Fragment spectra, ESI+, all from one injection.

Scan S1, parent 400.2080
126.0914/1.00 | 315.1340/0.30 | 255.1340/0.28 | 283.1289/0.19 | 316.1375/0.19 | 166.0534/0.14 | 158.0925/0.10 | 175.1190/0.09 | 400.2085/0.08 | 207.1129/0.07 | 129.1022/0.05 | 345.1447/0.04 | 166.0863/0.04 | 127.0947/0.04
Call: Fragments with one fitting formula: 158.0925 C6H12N3O2+, 126.0914 C7H12NO+. Formula candidates: C18H30N3O7+, score 0.21. RT 0.9 min.

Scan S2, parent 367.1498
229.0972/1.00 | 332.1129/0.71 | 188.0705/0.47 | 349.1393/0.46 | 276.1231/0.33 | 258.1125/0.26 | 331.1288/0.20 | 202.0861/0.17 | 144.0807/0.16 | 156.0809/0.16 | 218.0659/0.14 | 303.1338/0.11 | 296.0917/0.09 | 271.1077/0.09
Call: [M+H]+ of C17H22N2O7; probably 1-beta-D-Glucopyranosyl-L-tryptophan, NC(Cc1cn(C2OC(CO)C(O)C(O)C2O)c2ccccc12)C(=O)O or a near isomer. Confidence 0.84. RT 0.8 min.
Peaks:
144.0807: C10H10N+
156.0809: C11H10N+
188.0705: C11H10NO2+
202.0861: C12H12NO2+
218.0659: C8H12NO6+
229.0972: C13H13N2O2+
258.1125: C15H16NO3+
271.1077: C15H15N2O3+ (C2H8O4 lost)
276.1231: C15H18NO4+ (C2H5NO3 lost)
296.0917: C17H14NO4+ (H9NO3 lost)
303.1338: C16H19N2O4+ (CH2O2 + H2O lost)
331.1288: C17H19N2O5+ (2 H2O lost)
332.1129: C17H18NO6+ (H2O + NH3 lost)
349.1393: C17H21N2O6+ (H2O lost)
Chance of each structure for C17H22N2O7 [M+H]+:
Tryptophan 2-C-mannoside, NC(Cc1c(C2OC(CO)C(O)C(O)C2O)[nH]c2ccccc12)C(=O)O 30%
1-beta-D-Glucopyranosyl-L-tryptophan, NC(Cc1cn(C2OC(CO)C(O)C(O)C2O)c2ccccc12)C(=O)O 22%
O=C(O)C1Cc2c([nH]c3ccccc23)C(C(O)C(O)C(O)C(O)CO)N1 3%
other 45%

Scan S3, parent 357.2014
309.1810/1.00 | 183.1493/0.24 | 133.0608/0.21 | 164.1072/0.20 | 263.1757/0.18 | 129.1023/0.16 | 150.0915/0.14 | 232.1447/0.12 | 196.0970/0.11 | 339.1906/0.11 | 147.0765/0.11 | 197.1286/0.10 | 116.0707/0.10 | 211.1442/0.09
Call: Tentative composition C17H29N2O6+. This scan alone may not settle the call. Confidence 0.66. RT 1.0 min.
Peaks:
116.0707: C5H10NO2+
133.0608: C4H9N2O3+
147.0765: C5H11N2O3+
150.0915: C9H12NO+
164.1072: C10H14NO+
183.1493: C10H19N2O+
196.0970: C10H14NO3+
197.1286: C10H17N2O2+
211.1442: C11H19N2O2+
263.1757: C15H23N2O2+ (C2H6O4 lost)
309.1810: C16H25N2O4+ (CH4O2 lost)
339.1906: C17H27N2O5+ (H2O lost)

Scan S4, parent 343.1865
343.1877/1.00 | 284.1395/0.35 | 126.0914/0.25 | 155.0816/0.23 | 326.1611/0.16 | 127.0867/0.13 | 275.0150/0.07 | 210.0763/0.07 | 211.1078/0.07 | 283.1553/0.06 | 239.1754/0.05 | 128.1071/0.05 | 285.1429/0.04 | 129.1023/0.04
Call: Ion C17H23N6O2+, likely [M+H]+ of C17H22N6O2; structure open. Confidence 0.75. RT 1.1 min.
Peaks:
126.0914: C7H12NO+
127.0867: C6H11N2O+
128.1071: C7H14NO+
155.0816: C7H11N2O2+
283.1553: C16H19N4O+ (CH4N2O lost)
284.1395: C16H18N3O2+ (CH5N3 lost)
326.1611: C17H20N5O2+ (NH3 lost)
343.1877: C17H23N6O2+ precursor
Chance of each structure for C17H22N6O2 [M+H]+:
NC(N)=NCCCC1NC(=O)C(Cc2c[nH]c3ccccc23)NC1=O 17%
other 83%

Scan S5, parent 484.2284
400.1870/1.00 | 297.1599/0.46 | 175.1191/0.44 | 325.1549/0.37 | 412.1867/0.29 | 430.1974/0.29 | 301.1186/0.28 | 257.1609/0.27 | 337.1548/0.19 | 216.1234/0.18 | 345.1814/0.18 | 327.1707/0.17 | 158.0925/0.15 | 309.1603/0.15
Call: Precursor loses 3 H2O to 430.1974. Fragments with one fitting formula: 158.0925 C6H12N3O2+. RT 1.3 min.

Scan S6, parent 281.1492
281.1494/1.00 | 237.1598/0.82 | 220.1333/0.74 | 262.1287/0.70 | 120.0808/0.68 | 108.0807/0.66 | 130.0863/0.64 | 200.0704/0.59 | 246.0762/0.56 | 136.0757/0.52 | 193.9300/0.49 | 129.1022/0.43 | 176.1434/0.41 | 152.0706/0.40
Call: Tentative composition C14H21N2O4+. Confidence 0.52. RT 0.9 min.
Peaks:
108.0807: C7H10N+
130.0863: C6H12NO2+
136.0757: C8H10NO+
152.0706: C8H10NO2+
176.1434: C12H18N+
200.0704: C12H10NO2+ (C2H11NO2 lost)
220.1333: C13H18NO2+ (CH3NO2 lost)
237.1598: C13H21N2O2+ (CO2 lost)
281.1494: C14H21N2O4+ precursor

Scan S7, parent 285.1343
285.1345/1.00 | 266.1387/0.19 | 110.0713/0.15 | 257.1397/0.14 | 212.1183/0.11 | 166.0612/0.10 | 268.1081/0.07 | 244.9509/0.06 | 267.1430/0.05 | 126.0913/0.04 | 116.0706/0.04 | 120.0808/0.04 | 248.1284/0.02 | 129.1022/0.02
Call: Tentative composition C15H17N4O2+. Confidence 0.70. RT 0.8 min.
Peaks:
110.0713: C5H8N3+
116.0706: C5H10NO2+
126.0913: C7H12NO+
166.0612: C7H8N3O2+
212.1183: C13H14N3+ (C2H3NO2 lost)
257.1397: C14H17N4O+ (CO lost)
268.1081: C15H14N3O2+ (NH3 lost)
285.1345: C15H17N4O2+ precursor
Chance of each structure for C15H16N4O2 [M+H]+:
CYCLO(-HIS-PHE), O=C1NC(Cc2cnc[nH]2)C(=O)NC1Cc1ccccc1 34%
other 66%

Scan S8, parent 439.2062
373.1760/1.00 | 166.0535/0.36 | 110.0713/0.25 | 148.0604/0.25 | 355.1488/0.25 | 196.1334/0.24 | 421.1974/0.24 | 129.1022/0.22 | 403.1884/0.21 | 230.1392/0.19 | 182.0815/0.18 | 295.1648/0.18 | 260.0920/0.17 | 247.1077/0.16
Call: Tentative composition C21H31N2O8+. This ion alone may not settle the call. Confidence 0.53. RT 1.3 min.
Peaks:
148.0604: C5H10NO4+
166.0535: C11H6N2+•
182.0815: C9H12NO3+
196.1334: C11H18NO2+
230.1392: C11H20NO4+
247.1077: C13H15N2O3+
260.0920: C14H14NO4+
295.1648: C15H23N2O4+
355.1488: C16H23N2O7+ (C5H8O lost)
373.1760: C20H25N2O5+ (CH6O3 lost)
421.1974: C21H29N2O7+ (H2O lost)

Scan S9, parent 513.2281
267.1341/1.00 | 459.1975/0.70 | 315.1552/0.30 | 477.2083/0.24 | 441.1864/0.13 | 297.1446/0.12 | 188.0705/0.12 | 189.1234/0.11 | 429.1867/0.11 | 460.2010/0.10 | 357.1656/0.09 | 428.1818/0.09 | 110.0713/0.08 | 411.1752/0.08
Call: Ion C20H37N2O13+, likely [M+H]+ of C20H36N2O13; structure open. This scan alone may not settle the call. Confidence 0.71. RT 1.1 min.
Peaks:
188.0705: C11H10NO2+
189.1234: C8H17N2O3+
267.1341: C13H19N2O4+
315.1552: C14H23N2O6+
411.1752: C19H27N2O8+
429.1867: C19H29N2O9+ (CH8O4 lost)
441.1864: C20H29N2O9+ (H8O4 lost)
459.1975: C20H31N2O10+ (3 H2O lost)
477.2083: C20H33N2O11+ (2 H2O lost)

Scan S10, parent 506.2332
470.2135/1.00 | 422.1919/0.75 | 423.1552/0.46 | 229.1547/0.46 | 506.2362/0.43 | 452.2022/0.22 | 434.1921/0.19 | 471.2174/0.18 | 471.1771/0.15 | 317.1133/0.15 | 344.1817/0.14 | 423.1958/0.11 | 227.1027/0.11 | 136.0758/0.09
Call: Ion C21H36N3O11+, likely [M+H]+ of C21H35N3O11; structure open. Confidence 0.87. RT 0.8 min.
Peaks:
136.0758: C8H10NO+
227.1027: C10H15N2O4+
229.1547: C11H21N2O3+
344.1817: C15H26N3O6+
422.1919: C20H28N3O7+ (CH8O4 lost)
434.1921: C21H28N3O7+ (H8O4 lost)
452.2022: C21H30N3O8+ (3 H2O lost)
470.2135: C21H32N3O9+ (2 H2O lost)
506.2362: C21H36N3O11+ precursor

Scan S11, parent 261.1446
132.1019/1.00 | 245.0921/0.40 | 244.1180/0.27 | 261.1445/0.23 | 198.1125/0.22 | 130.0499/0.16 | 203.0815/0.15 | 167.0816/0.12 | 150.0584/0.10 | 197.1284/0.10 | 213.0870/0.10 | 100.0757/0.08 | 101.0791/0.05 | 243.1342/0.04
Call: [M+H]+ of C11H20N2O5; probably gamma-Glutamylleucine, CC(C)CC(NC(=O)CCC(N)C(=O)O)C(=O)O or a near isomer. Likely class: Carboxylic acids and derivatives. Confidence 0.72. RT 1.2 min.
Peaks:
100.0757: C5H10NO+
130.0499: C5H8NO3+
132.1019: C6H14NO2+
167.0816: C8H11N2O2+ (C3H10O3 lost)
197.1284: C10H17N2O2+ (CH2O2 + H2O lost)
198.1125: C10H16NO3+ (CH5NO2 lost)
213.0870: C9H13N2O4+ (C2H8O lost)
243.1342: C11H19N2O4+ (H2O lost)
244.1180: C11H18NO5+ (NH3 lost)
261.1445: C11H21N2O5+ precursor
Chance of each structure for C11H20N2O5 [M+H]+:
gamma-Glutamylleucine, CC(C)CC(NC(=O)CCC(N)C(=O)O)C(=O)O 28%
gamma-Glu-Ile, CCC(C)C(NC(=O)CCC(N)C(=O)O)C(=O)O 9%
other 63%

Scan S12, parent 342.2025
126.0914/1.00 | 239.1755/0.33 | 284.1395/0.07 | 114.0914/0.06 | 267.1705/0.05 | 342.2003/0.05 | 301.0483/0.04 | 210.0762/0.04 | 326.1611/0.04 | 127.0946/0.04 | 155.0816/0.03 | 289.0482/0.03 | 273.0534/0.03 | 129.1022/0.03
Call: Tentative composition C16H28N3O5+. This scan alone may not settle the call. Confidence 0.80. RT 1.1 min.
Peaks:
114.0914: C6H12NO+
126.0914: C7H12NO+
239.1755: C13H23N2O2+
267.1705: C14H23N2O3+ (C2H5NO2 lost)
342.2003: C16H28N3O5+ precursor

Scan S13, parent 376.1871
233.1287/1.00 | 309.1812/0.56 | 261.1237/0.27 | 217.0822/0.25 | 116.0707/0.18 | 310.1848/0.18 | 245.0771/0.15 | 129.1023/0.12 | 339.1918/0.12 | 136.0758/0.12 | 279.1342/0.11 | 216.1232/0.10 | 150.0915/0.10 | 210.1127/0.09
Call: Ion C19H26N3O5+, likely [M+H]+ of C19H25N3O5; structure open. Confidence 0.82. RT 1.3 min.
Peaks:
116.0707: C5H10NO2+
136.0758: C8H10NO+
150.0915: C9H12NO+
210.1127: C11H16NO3+
216.1232: C10H18NO4+
217.0822: C8H13N2O5+
233.1287: C13H17N2O2+
261.1237: C14H17N2O3+
279.1342: C14H19N2O4+ (C5H7NO lost)
309.1812: C16H25N2O4+ (C3HNO lost)
Chance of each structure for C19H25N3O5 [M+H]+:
Pro-Tyr-Pro, O=C(NC(Cc1ccc(O)cc1)C(=O)N1CCCC1C(=O)O)C1CCCN1 20%
Tyr-Pro-Pro, NC(Cc1ccc(O)cc1)C(=O)N1CCCC1C(=O)N1CCCC1C(=O)O 8%
O=C(NC(Cc1ccccc1O)C(=O)N1CCCC1C(=O)O)C1CCCN1 (in silico) 4%
O=C(NC(Cc1cccc(O)c1)C(=O)N1CCCC1C(=O)O)C1CCCN1 (in silico) 3%
other 65%

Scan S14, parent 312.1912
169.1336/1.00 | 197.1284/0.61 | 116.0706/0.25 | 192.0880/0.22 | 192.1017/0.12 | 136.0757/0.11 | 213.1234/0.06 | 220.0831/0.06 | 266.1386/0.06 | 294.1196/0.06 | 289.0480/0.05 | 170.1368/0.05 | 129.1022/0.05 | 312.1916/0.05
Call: Tentatively Pro-Val-Pro, CC(C)C(NC(=O)C1CCCN1)C(=O)N1CCCC1C(=O)O or a related isomer (C15H25N3O4, [M+H]+). Likely class: Carboxylic acids and derivatives. Confidence 0.51. RT 0.9 min.
Peaks:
116.0706: C5H10NO2+
136.0757: C8H10NO+
169.1336: C9H17N2O+
192.1017: C11H14NO2+
197.1284: C10H17N2O2+
213.1234: C10H17N2O3+ (C5H9NO lost)
266.1386: C14H20NO4+ (CH6N2 lost)
312.1916: C15H26N3O4+ precursor
Chance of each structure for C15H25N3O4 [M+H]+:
Pro-Val-Pro, CC(C)C(NC(=O)C1CCCN1)C(=O)N1CCCC1C(=O)O 40%
Val-pro-pro, CC(C)C(N)C(=O)N1CCCC1C(=O)N1CCCC1C(=O)O 11%
other 49%

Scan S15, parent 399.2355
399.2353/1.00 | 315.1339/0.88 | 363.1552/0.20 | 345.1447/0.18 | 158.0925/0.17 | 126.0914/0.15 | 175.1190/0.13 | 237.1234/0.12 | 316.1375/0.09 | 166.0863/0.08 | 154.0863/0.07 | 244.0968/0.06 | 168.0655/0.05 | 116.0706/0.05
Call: Composition C17H31N6O5+; not identified further. This scan alone may not settle the call. RT 0.8 min.

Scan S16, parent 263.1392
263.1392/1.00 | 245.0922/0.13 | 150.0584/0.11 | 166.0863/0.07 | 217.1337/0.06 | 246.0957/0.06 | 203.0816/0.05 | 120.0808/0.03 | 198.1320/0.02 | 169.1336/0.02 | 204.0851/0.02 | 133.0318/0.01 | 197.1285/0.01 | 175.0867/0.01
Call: Tentative composition C14H19N2O3+. May be an in-source fragment. RT 1.3 min.

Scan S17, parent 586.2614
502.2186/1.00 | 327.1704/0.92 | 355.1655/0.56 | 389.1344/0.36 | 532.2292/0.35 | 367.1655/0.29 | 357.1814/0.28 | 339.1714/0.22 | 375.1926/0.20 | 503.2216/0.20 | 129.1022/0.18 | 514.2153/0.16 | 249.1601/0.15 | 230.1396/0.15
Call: Precursor loses 3 H2O to 532.2292. RT 1.2 min.

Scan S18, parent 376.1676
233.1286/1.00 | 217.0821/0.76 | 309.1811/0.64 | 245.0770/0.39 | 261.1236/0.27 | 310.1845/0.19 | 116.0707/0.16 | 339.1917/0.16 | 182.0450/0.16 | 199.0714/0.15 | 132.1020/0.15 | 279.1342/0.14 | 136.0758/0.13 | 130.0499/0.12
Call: Fragments with one fitting formula: 136.0758 C8H10NO+, 132.1020 C6H14NO2+, 130.0499 C5H8NO3+, 116.0707 C5H10NO2+. RT 1.3 min.

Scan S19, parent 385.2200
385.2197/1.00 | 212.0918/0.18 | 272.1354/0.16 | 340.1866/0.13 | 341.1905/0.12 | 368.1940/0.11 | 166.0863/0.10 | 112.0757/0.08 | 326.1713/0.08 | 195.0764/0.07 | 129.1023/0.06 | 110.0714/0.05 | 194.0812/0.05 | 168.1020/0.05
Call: Precursor loses NH3 to 368.1940. Fragments with one fitting formula: 112.0757 C6H10NO+, 110.0714 C5H8N3+. Often a marker: 110.0714 (histidine immonium); isomers are possible. Formula candidates: C16H29N6O5+, score 0.46. RT 1.3 min.

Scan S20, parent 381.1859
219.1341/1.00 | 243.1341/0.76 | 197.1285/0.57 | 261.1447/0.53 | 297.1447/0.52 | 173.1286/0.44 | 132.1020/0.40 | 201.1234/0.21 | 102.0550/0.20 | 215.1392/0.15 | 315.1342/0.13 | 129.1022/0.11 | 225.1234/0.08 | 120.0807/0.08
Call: Ion C15H29N2O9+, likely [M+H]+ of C15H28N2O9; structure open. Confidence 0.88. RT 1.0 min.
Peaks:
102.0550: C4H8NO2+
132.1020: C6H14NO2+
173.1286: C8H17N2O2+
197.1285: C10H17N2O2+
201.1234: C9H17N2O3+
215.1392: C10H19N2O3+
219.1341: C9H19N2O4+
243.1341: C11H19N2O4+
261.1447: C11H21N2O5+
297.1447: C14H21N2O5+ (CH8O4 lost)

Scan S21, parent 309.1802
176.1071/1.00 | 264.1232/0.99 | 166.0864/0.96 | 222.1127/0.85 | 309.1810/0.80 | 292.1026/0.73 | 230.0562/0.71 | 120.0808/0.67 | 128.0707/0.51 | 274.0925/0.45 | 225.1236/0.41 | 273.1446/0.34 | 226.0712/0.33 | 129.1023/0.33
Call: Tentative composition C16H25N2O4+. This scan alone may not settle the call. Confidence 0.60. RT 0.8 min.
Peaks:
128.0707: C6H10NO2+
166.0864: C9H12NO2+
176.1071: C11H14NO+
222.1127: C12H16NO3+ (C4H9NO lost)
225.1236: C11H17N2O3+ (C5H8O lost)
264.1232: C14H18NO4+ (C2H7N lost)
309.1810: C16H25N2O4+ precursor

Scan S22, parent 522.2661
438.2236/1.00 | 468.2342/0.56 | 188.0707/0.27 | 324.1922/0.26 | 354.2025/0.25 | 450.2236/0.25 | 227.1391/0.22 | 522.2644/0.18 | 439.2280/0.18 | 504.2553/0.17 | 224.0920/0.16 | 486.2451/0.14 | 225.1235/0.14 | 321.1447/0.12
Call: Precursor loses H2O to 504.2553, 2 H2O to 486.2451, 3 H2O to 468.2342. RT 1.0 min.

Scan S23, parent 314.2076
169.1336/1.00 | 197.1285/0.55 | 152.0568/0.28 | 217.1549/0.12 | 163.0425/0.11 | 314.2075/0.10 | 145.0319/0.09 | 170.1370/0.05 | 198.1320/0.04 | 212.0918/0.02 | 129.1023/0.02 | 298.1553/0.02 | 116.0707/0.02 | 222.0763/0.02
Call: [M+H]+ of C15H27N3O4; probably Pro-Val-Val, CC(C)C(NC(=O)C(NC(=O)C1CCCN1)C(C)C)C(=O)O or a near isomer. Likely class: Polypeptides. Confidence 0.77. RT 1.3 min.
Peaks:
169.1336: C9H17N2O+
197.1285: C10H17N2O2+
217.1549: C10H21N2O3+ (C5H7NO lost)
314.2075: C15H28N3O4+ precursor
Chance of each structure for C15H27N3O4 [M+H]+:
Pro-Val-Val, CC(C)C(NC(=O)C(NC(=O)C1CCCN1)C(C)C)C(=O)O 77%
other 23%

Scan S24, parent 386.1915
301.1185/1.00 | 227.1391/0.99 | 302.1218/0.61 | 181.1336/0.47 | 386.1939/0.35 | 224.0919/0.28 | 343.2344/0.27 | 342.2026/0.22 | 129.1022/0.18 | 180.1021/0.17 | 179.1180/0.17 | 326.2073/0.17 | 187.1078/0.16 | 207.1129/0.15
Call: Precursor loses CO2 to 342.2026. RT 1.0 min.

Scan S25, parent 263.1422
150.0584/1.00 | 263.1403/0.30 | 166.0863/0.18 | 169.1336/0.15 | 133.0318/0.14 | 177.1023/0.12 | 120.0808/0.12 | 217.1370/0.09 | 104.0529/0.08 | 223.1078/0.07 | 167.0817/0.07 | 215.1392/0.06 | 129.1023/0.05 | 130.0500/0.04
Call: Tentatively H-Ile-Met-OH, CCC(C)C(N)C(=O)NC(CCSC)C(=O)O or a related isomer (C11H22N2O3S, [M+H]+). Likely class: Carboxylic acids and derivatives. Confidence 0.58. RT 1.0 min.
Peaks:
104.0529: C4H10NS+
130.0500: C5H8NO3+
133.0318: C5H9O2S+
150.0584: C5H12NO2S+
166.0863: C9H12NO2+ (C2H11NOS lost)
167.0817: C8H11N2O2+ (C3H12OS lost)
169.1336: C9H17N2O+ (C2H6O2S lost)
177.1023: C10H13N2O+ (CH10O2S lost)
215.1392: C10H19N2O3+ (CH4S lost)
217.1370: C10H21N2OS+ (CH2O2 lost)
263.1403: C11H23N2O3S+ precursor

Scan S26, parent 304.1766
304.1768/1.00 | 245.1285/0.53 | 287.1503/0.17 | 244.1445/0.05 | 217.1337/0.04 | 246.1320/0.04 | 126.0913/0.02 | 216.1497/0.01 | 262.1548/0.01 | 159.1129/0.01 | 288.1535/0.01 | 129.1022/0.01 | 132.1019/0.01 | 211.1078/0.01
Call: Tentatively N=C(N)NCCCC1NC(=O)C(Cc2ccccc2)NC1=O or a related isomer (C15H21N5O2, [M+H]+). Likely class: Carboxylic acids and derivatives. Confidence 0.65. RT 0.8 min.
Peaks:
217.1337: C13H17N2O+ (C2H5N3O lost)
244.1445: C14H18N3O+ (CH4N2O lost)
245.1285: C14H17N2O2+ (CH5N3 lost)
287.1503: C15H19N4O2+ (NH3 lost)
304.1768: C15H22N5O2+ precursor
Chance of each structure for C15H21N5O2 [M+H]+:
N=C(N)NCCCC1NC(=O)C(Cc2ccccc2)NC1=O 65%
other 35%

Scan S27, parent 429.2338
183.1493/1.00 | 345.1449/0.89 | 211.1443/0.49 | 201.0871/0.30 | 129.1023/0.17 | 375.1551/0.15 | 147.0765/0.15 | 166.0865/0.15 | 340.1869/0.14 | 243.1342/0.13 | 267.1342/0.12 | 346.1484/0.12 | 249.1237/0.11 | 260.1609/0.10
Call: Tentative composition C19H33N4O7+. This scan alone may not settle the call. Confidence 0.70. RT 1.1 min.
Peaks:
147.0765: C5H11N2O3+
166.0865: C9H12NO2+
183.1493: C10H19N2O+
201.0871: C8H13N2O4+
211.1443: C11H19N2O2+
243.1342: C11H19N2O4+
249.1237: C13H17N2O3+
260.1609: C11H22N3O4+
267.1342: C13H19N2O4+
340.1869: C16H26N3O5+ (C3H7NO2 lost)

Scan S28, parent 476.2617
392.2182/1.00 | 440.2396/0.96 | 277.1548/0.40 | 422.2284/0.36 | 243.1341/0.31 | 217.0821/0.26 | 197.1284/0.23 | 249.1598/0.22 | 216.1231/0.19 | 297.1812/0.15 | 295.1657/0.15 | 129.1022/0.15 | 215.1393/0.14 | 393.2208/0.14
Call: Precursor loses 2 H2O to 440.2396. RT 1.3 min.

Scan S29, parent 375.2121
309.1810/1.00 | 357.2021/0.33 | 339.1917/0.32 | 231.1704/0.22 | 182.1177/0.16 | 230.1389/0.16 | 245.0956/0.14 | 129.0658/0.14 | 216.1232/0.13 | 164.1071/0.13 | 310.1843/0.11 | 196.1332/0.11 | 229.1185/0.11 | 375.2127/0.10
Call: Ion C17H31N2O7+, likely [M+H]+ of C17H30N2O7; structure open. Confidence 0.77. RT 0.8 min.
Peaks:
129.0658: C5H9N2O2+
164.1071: C10H14NO+
182.1177: C10H16NO2+
196.1332: C11H18NO2+
216.1232: C10H18NO4+
229.1185: C10H17N2O4+
230.1389: C11H20NO4+
231.1704: C11H23N2O3+
309.1810: C16H25N2O4+ (CH6O3 lost)
339.1917: C17H27N2O5+ (2 H2O lost)
357.2021: C17H29N2O6+ (H2O lost)
375.2127: C17H31N2O7+ precursor

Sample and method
Organism or sample type: Bacillus sp. YR335
Instrument: Q Exactive
Study design: Bacterial isolates from Populus trees were each grown in R2A medium, and their culture supernatants were profiled by LC-MS/MS. The study surveys the metabolite output of 153 isolates, with culture medium blanks as controls.
Preparation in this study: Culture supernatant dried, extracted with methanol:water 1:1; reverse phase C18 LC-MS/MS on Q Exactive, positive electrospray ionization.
Material: culture supernatant
Method: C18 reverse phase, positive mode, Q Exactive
Medium: R2A
Strain: Bacillus sp. YR335
Extract: methanol-water (1:1)
Study: Populus trees 153 microbial isolates
Keywords: Populus tree, Plant-microbiome
